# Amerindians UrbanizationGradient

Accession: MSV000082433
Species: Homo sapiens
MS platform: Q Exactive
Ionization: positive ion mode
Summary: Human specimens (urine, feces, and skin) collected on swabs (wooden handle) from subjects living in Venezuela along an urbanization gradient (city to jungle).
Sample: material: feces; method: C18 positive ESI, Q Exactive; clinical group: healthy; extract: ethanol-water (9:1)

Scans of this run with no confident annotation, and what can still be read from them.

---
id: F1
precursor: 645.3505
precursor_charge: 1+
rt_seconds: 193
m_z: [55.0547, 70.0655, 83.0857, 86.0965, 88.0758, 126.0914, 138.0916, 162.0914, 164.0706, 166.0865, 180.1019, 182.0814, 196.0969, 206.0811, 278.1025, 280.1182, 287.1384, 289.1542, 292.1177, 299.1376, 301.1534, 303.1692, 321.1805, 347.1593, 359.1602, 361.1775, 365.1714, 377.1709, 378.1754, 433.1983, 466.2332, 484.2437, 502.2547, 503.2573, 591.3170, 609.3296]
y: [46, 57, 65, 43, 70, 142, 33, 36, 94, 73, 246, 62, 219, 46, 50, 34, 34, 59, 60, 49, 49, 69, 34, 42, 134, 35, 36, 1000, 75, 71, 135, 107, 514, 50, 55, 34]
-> Ion C33H49N4O9+, likely [M+H]+ of C33H48N4O9; structure open. (p = 0.75).
Assigned peaks: m/z 591.3170 C33H43N4O6+ | m/z 502.2547 C26H36N3O7+ | m/z 484.2437 C26H34N3O6+ | m/z 466.2332 C26H32N3O5+ | m/z 433.1983 C22H29N2O7+ | m/z 377.1709 C19H25N2O6+ | m/z 359.1602 C19H23N2O5+ | m/z 347.1593 C18H23N2O5+ | m/z 303.1692 C17H23N2O3+ | m/z 301.1534 C17H21N2O3+ | m/z 299.1376 C17H19N2O3+ | m/z 292.1177 C15H18NO5+ | m/z 289.1542 C16H21N2O3+ | m/z 278.1025 C14H16NO5+ | m/z 206.0811 C11H12NO3+ | m/z 196.0969 C10H14NO3+ | m/z 182.0814 C9H12NO3+ | m/z 180.1019 C10H14NO2+ | m/z 166.0865 C9H12NO2+ | m/z 164.0706 C9H10NO2+ | m/z 126.0914 C7H12NO+ | m/z 88.0758 C4H10NO+ | m/z 86.0965 C5H12N+ | m/z 83.0857 C6H11+ | m/z 70.0655 C4H8N+ | m/z 55.0547 C4H7+

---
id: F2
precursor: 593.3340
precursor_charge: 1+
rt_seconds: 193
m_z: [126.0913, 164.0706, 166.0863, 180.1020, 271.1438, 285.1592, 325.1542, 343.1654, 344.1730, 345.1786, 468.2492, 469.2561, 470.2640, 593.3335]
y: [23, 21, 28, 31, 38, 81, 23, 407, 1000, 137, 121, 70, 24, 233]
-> Ion C33H45N4O6+, likely [M+H]+ of C33H44N4O6; structure open. Likely class: Tetrapyrroles and derivatives. (p = 0.74).
Chance of each structure for C33H44N4O6 [M+H]+: CCC1=C(C)C(Cc2[nH]c(C=C3N=C(CC4NC(=O)C(C)C4CC)C(C)=C3CCC(=O)O)c(CCC(=O)O)c2C)NC1=O (in silico), p=0.16 | other, p=0.84
Assigned peaks: m/z 593.3335 C33H45N4O6+ (precursor) | m/z 469.2561 C28H37O6+ | m/z 468.2492 C26H34N3O5+ | m/z 343.1654 C19H23N2O4+ | m/z 285.1592 C17H21N2O2+

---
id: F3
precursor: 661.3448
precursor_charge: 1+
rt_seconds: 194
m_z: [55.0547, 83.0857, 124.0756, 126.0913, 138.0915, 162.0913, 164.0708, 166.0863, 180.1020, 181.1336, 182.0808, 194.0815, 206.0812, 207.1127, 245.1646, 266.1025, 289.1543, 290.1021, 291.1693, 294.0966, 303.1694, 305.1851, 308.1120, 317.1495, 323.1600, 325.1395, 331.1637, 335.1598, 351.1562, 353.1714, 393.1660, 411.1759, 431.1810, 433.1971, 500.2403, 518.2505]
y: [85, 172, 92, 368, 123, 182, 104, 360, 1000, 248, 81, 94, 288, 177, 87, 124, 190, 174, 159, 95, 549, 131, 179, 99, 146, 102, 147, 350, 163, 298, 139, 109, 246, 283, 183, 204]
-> Tentative composition C33H49N4O10+. (p = 0.50).
Assigned peaks: m/z 433.1971 C22H29N2O7+ | m/z 431.1810 C22H27N2O7+ | m/z 411.1759 C19H27N2O8+ | m/z 393.1660 C19H25N2O7+ | m/z 353.1714 C17H25N2O6+ | m/z 351.1562 C17H23N2O6+ | m/z 335.1598 C17H23N2O5+ | m/z 325.1395 C15H21N2O6+ | m/z 323.1600 C16H23N2O5+ | m/z 317.1495 C17H21N2O4+ | m/z 308.1120 C15H18NO6+ | m/z 305.1851 C17H25N2O3+ | m/z 303.1694 C17H23N2O3+ | m/z 294.0966 C14H16NO6+ | m/z 291.1693 C16H23N2O3+ | m/z 290.1021 C15H16NO5+ | m/z 289.1543 C16H21N2O3+ | m/z 266.1025 C13H16NO5+ | m/z 245.1646 C15H21N2O+ | m/z 207.1127 C11H15N2O2+ | m/z 206.0812 C11H12NO3+ | m/z 194.0815 C10H12NO3+ | m/z 182.0808 C9H12NO3+ | m/z 181.1336 C10H17N2O+ | m/z 180.1020 C10H14NO2+ | m/z 166.0863 C9H12NO2+ | m/z 164.0708 C9H10NO2+ | m/z 162.0913 C10H12NO+ | m/z 138.0915 C8H12NO+ | m/z 126.0913 C7H12NO+ | m/z 124.0756 C7H10NO+ | m/z 83.0857 C6H11+ | m/z 55.0547 C4H7+

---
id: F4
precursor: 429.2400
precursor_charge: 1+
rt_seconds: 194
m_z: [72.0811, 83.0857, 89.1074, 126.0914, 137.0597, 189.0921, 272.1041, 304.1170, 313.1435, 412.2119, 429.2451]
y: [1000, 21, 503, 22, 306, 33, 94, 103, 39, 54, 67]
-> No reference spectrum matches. Candidate ion formulas, none certain: C24H33N2O5+ 0.24. Low-mass fragments fit 89.1074 C4H13N2+, 72.0811 C4H10N+.

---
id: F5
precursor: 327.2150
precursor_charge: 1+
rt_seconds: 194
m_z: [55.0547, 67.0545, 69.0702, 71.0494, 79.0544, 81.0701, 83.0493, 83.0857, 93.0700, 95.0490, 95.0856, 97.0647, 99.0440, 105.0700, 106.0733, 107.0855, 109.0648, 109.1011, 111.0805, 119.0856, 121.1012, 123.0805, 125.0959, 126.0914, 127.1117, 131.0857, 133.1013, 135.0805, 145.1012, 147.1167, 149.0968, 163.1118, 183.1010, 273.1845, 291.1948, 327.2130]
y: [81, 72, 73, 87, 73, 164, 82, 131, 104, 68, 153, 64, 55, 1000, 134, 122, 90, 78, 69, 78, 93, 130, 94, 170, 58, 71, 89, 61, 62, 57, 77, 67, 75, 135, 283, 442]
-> Ion C18H31O5+, likely [M+H]+ of C18H30O5; structure open. (p = 0.76).
Assigned peaks: m/z 327.2130 C18H31O5+ (precursor) | m/z 291.1948 C18H27O3+ | m/z 273.1845 C18H25O2+ | m/z 183.1010 C10H15O3+ | m/z 163.1118 C11H15O+ | m/z 149.0968 C10H13O+ | m/z 147.1167 C11H15+ | m/z 145.1012 C11H13+ | m/z 135.0805 C9H11O+ | m/z 131.0857 C10H11+ | m/z 127.1117 C8H15O+ | m/z 125.0959 C8H13O+ | m/z 123.0805 C8H11O+ | m/z 119.0856 C9H11+ | m/z 111.0805 C7H11O+ | m/z 109.1011 C8H13+ | m/z 109.0648 C7H9O+ | m/z 107.0855 C8H11+ | m/z 105.0700 C8H9+ | m/z 99.0440 C5H7O2+ | m/z 97.0647 C6H9O+ | m/z 95.0856 C7H11+ | m/z 95.0490 C6H7O+ | m/z 93.0700 C7H9+ | m/z 83.0857 C6H11+ | m/z 83.0493 C5H7O+ | m/z 81.0701 C6H9+ | m/z 79.0544 C6H7+ | m/z 71.0494 C4H7O+ | m/z 69.0702 C5H9+ | m/z 67.0545 C5H7+ | m/z 55.0547 C4H7+

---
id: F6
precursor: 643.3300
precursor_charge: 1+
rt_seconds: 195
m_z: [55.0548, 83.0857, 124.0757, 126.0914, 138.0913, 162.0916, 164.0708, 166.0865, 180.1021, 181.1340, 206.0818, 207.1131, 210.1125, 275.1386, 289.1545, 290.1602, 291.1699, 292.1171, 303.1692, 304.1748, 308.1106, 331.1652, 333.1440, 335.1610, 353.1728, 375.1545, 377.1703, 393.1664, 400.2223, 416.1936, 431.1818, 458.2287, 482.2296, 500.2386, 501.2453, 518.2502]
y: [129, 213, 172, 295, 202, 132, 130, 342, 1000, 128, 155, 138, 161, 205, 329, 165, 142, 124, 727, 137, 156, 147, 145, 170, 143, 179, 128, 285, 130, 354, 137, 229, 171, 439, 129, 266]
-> Tentative composition C33H47N4O9+. This scan alone may not settle the call. (p = 0.53).
Assigned peaks: m/z 501.2453 C28H37O8+ | m/z 500.2386 C26H34N3O7+ | m/z 458.2287 C24H32N3O6+ | m/z 431.1818 C22H27N2O7+ | m/z 416.1936 C19H30NO9+ | m/z 400.2223 C22H30N3O4+ | m/z 393.1664 C19H25N2O7+ | m/z 377.1703 C19H25N2O6+ | m/z 375.1545 C19H23N2O6+ | m/z 335.1610 C17H23N2O5+ | m/z 333.1440 C17H21N2O5+ | m/z 331.1652 C18H23N2O4+ | m/z 303.1692 C17H23N2O3+ | m/z 292.1171 C15H18NO5+ | m/z 291.1699 C16H23N2O3+ | m/z 290.1602 C13H24NO6+ | m/z 289.1545 C16H21N2O3+ | m/z 275.1386 C15H19N2O3+ | m/z 210.1125 C11H16NO3+ | m/z 207.1131 C11H15N2O2+ | m/z 206.0818 C11H12NO3+ | m/z 181.1340 C10H17N2O+ | m/z 180.1021 C10H14NO2+ | m/z 166.0865 C9H12NO2+ | m/z 164.0708 C9H10NO2+ | m/z 162.0916 C10H12NO+ | m/z 138.0913 C8H12NO+ | m/z 126.0914 C7H12NO+ | m/z 124.0757 C7H10NO+ | m/z 83.0857 C6H11+ | m/z 55.0548 C4H7+

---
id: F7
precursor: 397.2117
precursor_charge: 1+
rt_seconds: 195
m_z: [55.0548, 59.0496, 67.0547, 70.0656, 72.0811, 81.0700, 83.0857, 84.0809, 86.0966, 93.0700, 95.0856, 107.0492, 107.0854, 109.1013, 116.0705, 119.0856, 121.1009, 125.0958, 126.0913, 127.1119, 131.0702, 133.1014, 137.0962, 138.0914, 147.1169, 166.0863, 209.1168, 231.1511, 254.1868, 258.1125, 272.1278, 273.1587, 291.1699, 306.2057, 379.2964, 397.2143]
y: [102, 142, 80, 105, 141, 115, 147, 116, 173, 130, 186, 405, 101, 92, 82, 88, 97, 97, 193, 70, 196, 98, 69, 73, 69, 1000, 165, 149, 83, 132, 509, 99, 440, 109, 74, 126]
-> Tentative composition C23H29N2O4+. (p = 0.61).
Assigned peaks: m/z 397.2143 C23H29N2O4+ (precursor) | m/z 291.1699 C16H23N2O3+ | m/z 273.1587 C16H21N2O2+ | m/z 272.1278 C16H18NO3+ | m/z 258.1125 C15H16NO3+ | m/z 209.1168 C12H17O3+ | m/z 166.0863 C9H12NO2+ | m/z 147.1169 C11H15+ | m/z 138.0914 C8H12NO+ | m/z 137.0962 C9H13O+ | m/z 131.0702 C6H11O3+ | m/z 127.1119 C8H15O+ | m/z 126.0913 C7H12NO+ | m/z 125.0958 C8H13O+ | m/z 119.0856 C9H11+ | m/z 116.0705 C5H10NO2+ | m/z 109.1013 C8H13+ | m/z 107.0854 C8H11+ | m/z 107.0492 C7H7O+ | m/z 95.0856 C7H11+ | m/z 93.0700 C7H9+ | m/z 86.0966 C5H12N+ | m/z 84.0809 C5H10N+ | m/z 83.0857 C6H11+ | m/z 81.0700 C6H9+ | m/z 72.0811 C4H10N+ | m/z 70.0656 C4H8N+ | m/z 67.0547 C5H7+ | m/z 59.0496 C3H7O+ | m/z 55.0548 C4H7+

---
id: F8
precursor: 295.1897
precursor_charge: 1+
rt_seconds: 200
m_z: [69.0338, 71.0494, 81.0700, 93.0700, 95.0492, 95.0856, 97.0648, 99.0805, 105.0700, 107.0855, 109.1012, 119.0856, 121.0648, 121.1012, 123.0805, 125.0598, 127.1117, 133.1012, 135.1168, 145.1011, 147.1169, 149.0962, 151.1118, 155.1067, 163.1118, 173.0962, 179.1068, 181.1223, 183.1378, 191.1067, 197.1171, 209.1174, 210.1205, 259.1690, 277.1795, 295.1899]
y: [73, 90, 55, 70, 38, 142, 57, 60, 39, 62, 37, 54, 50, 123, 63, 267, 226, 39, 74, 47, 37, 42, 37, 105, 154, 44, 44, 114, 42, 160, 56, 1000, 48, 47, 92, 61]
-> Ion C17H27O4+, likely [M+H]+ of C17H26O4; structure open. (p = 0.87).
Assigned peaks: m/z 295.1899 C17H27O4+ (precursor) | m/z 277.1795 C17H25O3+ | m/z 259.1690 C17H23O2+ | m/z 209.1174 C12H17O3+ | m/z 197.1171 C11H17O3+ | m/z 191.1067 C12H15O2+ | m/z 183.1378 C11H19O2+ | m/z 181.1223 C11H17O2+ | m/z 179.1068 C11H15O2+ | m/z 163.1118 C11H15O+ | m/z 155.1067 C9H15O2+ | m/z 149.0962 C10H13O+ | m/z 145.1011 C11H13+ | m/z 127.1117 C8H15O+ | m/z 125.0598 C7H9O2+ | m/z 123.0805 C8H11O+ | m/z 121.0648 C8H9O+ | m/z 119.0856 C9H11+ | m/z 107.0855 C8H11+ | m/z 99.0805 C6H11O+ | m/z 97.0648 C6H9O+ | m/z 95.0856 C7H11+ | m/z 93.0700 C7H9+ | m/z 81.0700 C6H9+ | m/z 71.0494 C4H7O+ | m/z 69.0338 C4H5O+

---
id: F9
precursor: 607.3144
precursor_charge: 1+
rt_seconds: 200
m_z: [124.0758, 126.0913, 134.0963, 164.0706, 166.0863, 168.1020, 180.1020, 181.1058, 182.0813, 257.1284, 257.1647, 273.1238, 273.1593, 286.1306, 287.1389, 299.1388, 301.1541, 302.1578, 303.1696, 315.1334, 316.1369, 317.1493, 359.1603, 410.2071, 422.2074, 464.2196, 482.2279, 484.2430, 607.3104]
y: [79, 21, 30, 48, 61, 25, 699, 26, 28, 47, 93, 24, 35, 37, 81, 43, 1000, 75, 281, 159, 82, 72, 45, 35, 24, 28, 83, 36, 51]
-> Ion C33H43N4O7+, likely [M+H]+ of C33H42N4O7; structure open. Likely class: Tetrapyrroles and derivatives. This scan alone may not settle the call. (p = 0.80).
Assigned peaks: m/z 607.3104 C33H43N4O7+ (precursor) | m/z 482.2279 C26H32N3O6+ | m/z 359.1603 C19H23N2O5+ | m/z 317.1493 C17H21N2O4+ | m/z 315.1334 C17H19N2O4+ | m/z 303.1696 C17H23N2O3+ | m/z 301.1541 C17H21N2O3+ | m/z 299.1388 C17H19N2O3+ | m/z 287.1389 C16H19N2O3+ | m/z 257.1647 C16H21N2O+ | m/z 257.1284 C15H17N2O2+ | m/z 180.1020 C10H14NO2+ | m/z 166.0863 C9H12NO2+ | m/z 164.0706 C9H10NO2+ | m/z 124.0758 C7H10NO+

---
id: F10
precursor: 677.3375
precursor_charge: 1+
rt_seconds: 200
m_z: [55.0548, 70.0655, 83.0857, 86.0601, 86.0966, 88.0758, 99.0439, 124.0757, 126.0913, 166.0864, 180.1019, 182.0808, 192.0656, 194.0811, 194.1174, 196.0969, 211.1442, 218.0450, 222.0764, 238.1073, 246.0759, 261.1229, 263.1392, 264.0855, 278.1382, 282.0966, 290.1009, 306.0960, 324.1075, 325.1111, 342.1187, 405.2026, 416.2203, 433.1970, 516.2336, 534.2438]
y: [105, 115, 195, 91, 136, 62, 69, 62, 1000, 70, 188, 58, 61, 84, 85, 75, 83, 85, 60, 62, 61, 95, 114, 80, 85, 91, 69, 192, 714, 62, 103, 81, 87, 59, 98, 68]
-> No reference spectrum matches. No formula scored well. Low-mass fragments fit 88.0758 C4H10NO+, 86.0966 C5H12N+, 86.0601 C4H8NO+, 83.0857 C6H11+, 70.0655 C4H8N+, 55.0548 C4H7+.

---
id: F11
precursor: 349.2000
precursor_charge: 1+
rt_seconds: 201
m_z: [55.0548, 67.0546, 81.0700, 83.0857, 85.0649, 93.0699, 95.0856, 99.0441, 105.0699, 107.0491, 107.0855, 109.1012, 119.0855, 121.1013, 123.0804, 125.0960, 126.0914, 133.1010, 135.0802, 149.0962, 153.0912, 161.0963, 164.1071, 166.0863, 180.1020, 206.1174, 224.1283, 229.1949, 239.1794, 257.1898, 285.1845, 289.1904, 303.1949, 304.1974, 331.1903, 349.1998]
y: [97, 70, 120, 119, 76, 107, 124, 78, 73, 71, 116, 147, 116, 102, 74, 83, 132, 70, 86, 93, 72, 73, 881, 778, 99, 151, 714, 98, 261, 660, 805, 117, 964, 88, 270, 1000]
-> Composition C20H29O5+; not identified further. This scan alone may not settle the call. (p = 0.90).
Assigned peaks: m/z 349.1998 C20H29O5+ (precursor) | m/z 331.1903 C20H27O4+ | m/z 303.1949 C19H27O3+ | m/z 285.1845 C19H25O2+ | m/z 257.1898 C18H25O+ | m/z 239.1794 C18H23+ | m/z 229.1949 C17H25+ | m/z 161.0963 C11H13O+ | m/z 153.0912 C9H13O2+ | m/z 149.0962 C10H13O+ | m/z 135.0802 C9H11O+ | m/z 125.0960 C8H13O+ | m/z 123.0804 C8H11O+ | m/z 119.0855 C9H11+ | m/z 109.1012 C8H13+ | m/z 107.0855 C8H11+ | m/z 107.0491 C7H7O+ | m/z 105.0699 C8H9+ | m/z 99.0441 C5H7O2+ | m/z 95.0856 C7H11+ | m/z 93.0699 C7H9+ | m/z 85.0649 C5H9O+ | m/z 83.0857 C6H11+ | m/z 81.0700 C6H9+ | m/z 67.0546 C5H7+ | m/z 55.0548 C4H7+

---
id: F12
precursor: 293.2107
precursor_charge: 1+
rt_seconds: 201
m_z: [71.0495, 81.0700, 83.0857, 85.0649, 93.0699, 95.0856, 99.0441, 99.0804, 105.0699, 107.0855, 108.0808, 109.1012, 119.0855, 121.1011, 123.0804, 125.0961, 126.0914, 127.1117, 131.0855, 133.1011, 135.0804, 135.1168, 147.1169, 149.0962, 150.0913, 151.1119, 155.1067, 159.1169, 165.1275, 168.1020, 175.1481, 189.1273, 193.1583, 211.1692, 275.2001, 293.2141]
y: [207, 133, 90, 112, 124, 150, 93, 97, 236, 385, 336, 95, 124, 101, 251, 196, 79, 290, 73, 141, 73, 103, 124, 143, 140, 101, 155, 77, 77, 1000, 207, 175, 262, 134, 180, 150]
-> Ion C18H29O3+, likely [M+H]+ of C18H28O3; structure open. (p = 0.76).
Assigned peaks: m/z 293.2141 C18H29O3+ (precursor) | m/z 275.2001 C18H27O2+ | m/z 211.1692 C13H23O2+ | m/z 193.1583 C13H21O+ | m/z 189.1273 C13H17O+ | m/z 175.1481 C13H19+ | m/z 165.1275 C11H17O+ | m/z 159.1169 C12H15+ | m/z 155.1067 C9H15O2+ | m/z 151.1119 C10H15O+ | m/z 149.0962 C10H13O+ | m/z 147.1169 C11H15+ | m/z 135.0804 C9H11O+ | m/z 131.0855 C10H11+ | m/z 127.1117 C8H15O+ | m/z 125.0961 C8H13O+ | m/z 123.0804 C8H11O+ | m/z 119.0855 C9H11+ | m/z 109.1012 C8H13+ | m/z 107.0855 C8H11+ | m/z 105.0699 C8H9+ | m/z 99.0804 C6H11O+ | m/z 99.0441 C5H7O2+ | m/z 95.0856 C7H11+ | m/z 93.0699 C7H9+ | m/z 85.0649 C5H9O+ | m/z 83.0857 C6H11+ | m/z 81.0700 C6H9+ | m/z 71.0495 C4H7O+

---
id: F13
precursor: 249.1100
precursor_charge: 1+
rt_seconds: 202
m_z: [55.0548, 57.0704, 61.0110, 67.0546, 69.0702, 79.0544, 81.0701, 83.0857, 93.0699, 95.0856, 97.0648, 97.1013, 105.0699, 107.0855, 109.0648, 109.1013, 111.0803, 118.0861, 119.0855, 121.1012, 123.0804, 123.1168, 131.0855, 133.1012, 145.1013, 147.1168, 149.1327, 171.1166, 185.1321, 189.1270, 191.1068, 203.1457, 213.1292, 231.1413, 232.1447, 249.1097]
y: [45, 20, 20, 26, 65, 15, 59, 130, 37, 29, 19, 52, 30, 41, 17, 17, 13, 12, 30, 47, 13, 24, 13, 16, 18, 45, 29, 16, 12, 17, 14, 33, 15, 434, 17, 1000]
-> Ion C12H18NaO4+, likely [M+Na]+ of C12H18O4; structure open. (p = 0.94).
Assigned peaks: m/z 249.1097 C12H18NaO4+ (precursor) | m/z 147.1168 C11H15+ | m/z 145.1013 C11H13+ | m/z 123.1168 C9H15+ | m/z 119.0855 C9H11+ | m/z 107.0855 C8H11+ | m/z 105.0699 C8H9+ | m/z 97.1013 C7H13+ | m/z 97.0648 C6H9O+ | m/z 95.0856 C7H11+ | m/z 93.0699 C7H9+ | m/z 83.0857 C6H11+ | m/z 81.0701 C6H9+ | m/z 69.0702 C5H9+ | m/z 67.0546 C5H7+ | m/z 57.0704 C4H9+ | m/z 55.0548 C4H7+

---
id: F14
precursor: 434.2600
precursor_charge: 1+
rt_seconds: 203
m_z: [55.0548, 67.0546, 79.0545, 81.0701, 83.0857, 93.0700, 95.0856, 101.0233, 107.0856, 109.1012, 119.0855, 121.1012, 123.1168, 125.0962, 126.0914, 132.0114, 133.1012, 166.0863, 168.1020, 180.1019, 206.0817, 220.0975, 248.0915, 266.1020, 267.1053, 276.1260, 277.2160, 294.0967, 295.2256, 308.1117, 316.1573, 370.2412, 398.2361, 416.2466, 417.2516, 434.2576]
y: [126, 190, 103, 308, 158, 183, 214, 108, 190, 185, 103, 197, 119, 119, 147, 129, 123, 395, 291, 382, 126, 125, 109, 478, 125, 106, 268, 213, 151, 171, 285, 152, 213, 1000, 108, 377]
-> Ion C21H40NO6S+, likely [M+H]+ of C21H39NO6S; structure open. This scan alone may not settle the call. (p = 0.74).
Assigned peaks: m/z 434.2576 C21H40NO6S+ (precursor) | m/z 416.2466 C21H38NO5S+ | m/z 398.2361 C21H36NO4S+ | m/z 370.2412 C20H36NO3S+ | m/z 316.1573 C15H26NO4S+ | m/z 295.2256 C18H31O3+ | m/z 277.2160 C18H29O2+ | m/z 276.1260 C12H22NO4S+ | m/z 220.0975 C12H14NO3+ | m/z 206.0817 C11H12NO3+ | m/z 180.1019 C10H14NO2+ | m/z 168.1020 C9H14NO2+ | m/z 166.0863 C9H12NO2+ | m/z 132.0114 C4H6NO2S+ | m/z 126.0914 C7H12NO+ | m/z 125.0962 C8H13O+ | m/z 123.1168 C9H15+ | m/z 119.0855 C9H11+ | m/z 109.1012 C8H13+ | m/z 107.0856 C8H11+ | m/z 101.0233 C4H5O3+ | m/z 95.0856 C7H11+ | m/z 93.0700 C7H9+ | m/z 83.0857 C6H11+ | m/z 81.0701 C6H9+ | m/z 79.0545 C6H7+ | m/z 67.0546 C5H7+ | m/z 55.0548 C4H7+

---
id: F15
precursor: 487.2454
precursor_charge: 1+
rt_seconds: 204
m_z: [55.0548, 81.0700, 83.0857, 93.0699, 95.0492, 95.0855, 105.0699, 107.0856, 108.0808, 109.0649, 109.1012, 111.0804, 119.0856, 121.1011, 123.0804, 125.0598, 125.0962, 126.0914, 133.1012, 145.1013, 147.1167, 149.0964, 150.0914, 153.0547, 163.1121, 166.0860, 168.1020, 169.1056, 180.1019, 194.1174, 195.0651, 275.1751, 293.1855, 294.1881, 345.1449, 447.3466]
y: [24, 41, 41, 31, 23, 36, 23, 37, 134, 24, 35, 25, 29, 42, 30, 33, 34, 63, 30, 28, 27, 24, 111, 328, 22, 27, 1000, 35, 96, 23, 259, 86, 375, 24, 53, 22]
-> Tentative composition C26H40KO6+. Another ion of the same compound would help confirm this. Much of the strong signal is not assigned to this ion.

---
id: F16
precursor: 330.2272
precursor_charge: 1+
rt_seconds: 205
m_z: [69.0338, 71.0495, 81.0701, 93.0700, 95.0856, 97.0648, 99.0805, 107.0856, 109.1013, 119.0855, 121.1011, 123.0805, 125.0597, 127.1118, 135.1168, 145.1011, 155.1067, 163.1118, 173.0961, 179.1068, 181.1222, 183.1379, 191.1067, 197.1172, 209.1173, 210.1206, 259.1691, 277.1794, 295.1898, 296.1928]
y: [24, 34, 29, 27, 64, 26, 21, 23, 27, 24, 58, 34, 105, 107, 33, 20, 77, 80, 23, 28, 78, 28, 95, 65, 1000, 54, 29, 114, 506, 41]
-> Ion C17H32NO5+, likely [M+NH4]+ of C17H28O5; structure open. Much of the strong signal is not assigned to this ion.
